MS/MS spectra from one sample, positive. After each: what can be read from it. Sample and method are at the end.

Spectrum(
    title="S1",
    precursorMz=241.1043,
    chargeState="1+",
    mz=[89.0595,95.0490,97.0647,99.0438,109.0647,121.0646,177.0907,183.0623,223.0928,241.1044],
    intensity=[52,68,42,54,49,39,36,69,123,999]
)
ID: Tentative composition C10H18NaO5+. This ion alone may not settle the call. Estimated probability 0.77. RT = 49 s.
Peaks: 89.0595 C4H9O2+; 95.0490 C6H7O+; 97.0647 C6H9O+; 99.0438 C5H7O2+; 109.0647 C7H9O+; 121.0646 C8H9O+; 183.0623 C7H12NaO4+ loss of C3H6O; 241.1044 C10H18NaO5+ precursor

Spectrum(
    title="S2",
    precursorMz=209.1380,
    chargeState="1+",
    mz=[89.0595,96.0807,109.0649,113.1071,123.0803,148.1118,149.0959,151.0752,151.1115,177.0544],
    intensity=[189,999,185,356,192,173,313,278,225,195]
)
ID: The ion is C9H21O5+. This scan alone may not settle the call. Much of the strong signal is not assigned to this ion. RT = 60 s

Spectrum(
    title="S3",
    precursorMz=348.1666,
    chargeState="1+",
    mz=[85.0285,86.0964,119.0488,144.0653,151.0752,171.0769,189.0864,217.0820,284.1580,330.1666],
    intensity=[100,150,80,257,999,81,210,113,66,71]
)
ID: Tentative composition C15H26NO8+. Estimated probability 0.90. RT = 53 s.
Peaks: 85.0285 C4H5O2+; 119.0488 C8H7O+; 151.0752 C9H11O2+

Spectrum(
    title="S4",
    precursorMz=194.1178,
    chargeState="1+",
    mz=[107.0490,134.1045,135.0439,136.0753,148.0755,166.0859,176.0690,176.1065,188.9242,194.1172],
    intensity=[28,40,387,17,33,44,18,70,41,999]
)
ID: Likely formula C11H15NO2 ([M+H]+, ion C11H16NO2+). Estimated probability 0.83. RT = 60 s.
Peaks: 107.0490 C7H7O+ loss of C4H9NO; 135.0439 C8H7O2+ loss of C3H9N; 136.0753 C8H10NO+ loss of C3H6O; 148.0755 C9H10NO+ loss of C2H6O; 166.0859 C9H12NO2+ loss of C2H4; 176.1065 C11H14NO+ loss of H2O; 194.1172 C11H16NO2+ precursor
Structure candidates for C11H15NO2 [M+H]+, most likely first: 2-phenyl-2-(propylamino)acetic acid, CCCNC(C(=O)O)c1ccccc1 (0.13); 2-phenyl-2-(trimethylazaniumyl)acetate, C[N+](C)(C)C(C(=O)[O-])c1ccccc1 (0.07); something else (0.80)

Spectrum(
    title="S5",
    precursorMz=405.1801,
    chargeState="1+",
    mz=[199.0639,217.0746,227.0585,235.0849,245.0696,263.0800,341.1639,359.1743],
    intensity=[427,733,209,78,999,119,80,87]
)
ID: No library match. Candidate ion formulas, none certain: C16H29N4O6S+ (score 0.43, explains 84%). RT = 54 s

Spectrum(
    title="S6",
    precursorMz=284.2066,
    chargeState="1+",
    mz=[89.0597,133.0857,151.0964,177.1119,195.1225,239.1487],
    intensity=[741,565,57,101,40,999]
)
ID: [M+NH4]+ of C12H26O6; best candidate, uncertain: 3,6,9,12,15-Pentaoxaheptadecan-1-ol, CCOCCOCCOCCOCCOCCO. Estimated probability 0.55. RT = 57 s.
Peaks: 89.0597 C4H9O2+; 133.0857 C6H13O3+; 151.0964 C6H15O4+; 195.1225 C8H19O5+ loss of C4H11NO; 239.1487 C10H23O6+ loss of C2H7N
Structure candidates for C12H26O6 [M+NH4]+, most likely first: 3,6,9,12,15-Pentaoxaheptadecan-1-ol, CCOCCOCCOCCOCCOCCO (0.55); something else (0.45)

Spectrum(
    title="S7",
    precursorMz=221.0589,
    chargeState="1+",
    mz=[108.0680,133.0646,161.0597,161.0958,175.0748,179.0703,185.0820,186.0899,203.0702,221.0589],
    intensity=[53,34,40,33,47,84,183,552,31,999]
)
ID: Likely formula C10H9ClN4 ([M+H]+, ion C10H10ClN4+). This scan alone may not settle the call. Estimated probability 0.78. RT = 62 s.
Peaks: 185.0820 C10H9N4+ loss of HCl; 186.0899 C10H10N4+•; 221.0589 C10H10ClN4+ precursor

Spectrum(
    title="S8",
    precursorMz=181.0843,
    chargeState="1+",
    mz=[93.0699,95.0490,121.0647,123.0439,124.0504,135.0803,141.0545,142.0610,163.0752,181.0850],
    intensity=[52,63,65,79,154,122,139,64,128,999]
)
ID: The ion is C10H13O3+. Estimated probability 0.91. RT = 62 s.
Peaks: 93.0699 C7H9+ loss of C3H4O3; 95.0490 C6H7O+ loss of C4H6O2; 121.0647 C8H9O+ loss of C2H4O2; 123.0439 C7H7O2+ loss of C3H6O; 135.0803 C9H11O+ loss of CH2O2; 141.0545 C7H9O3+ loss of C3H4; 163.0752 C10H11O2+ loss of H2O; 181.0850 C10H13O3+ precursor

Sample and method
Source given for the study: Homo sapiens
MS platform: Q Exactive
Extract: ethanol
Material: surface swab
Setting: house
Dataset: Homechem LCMS data
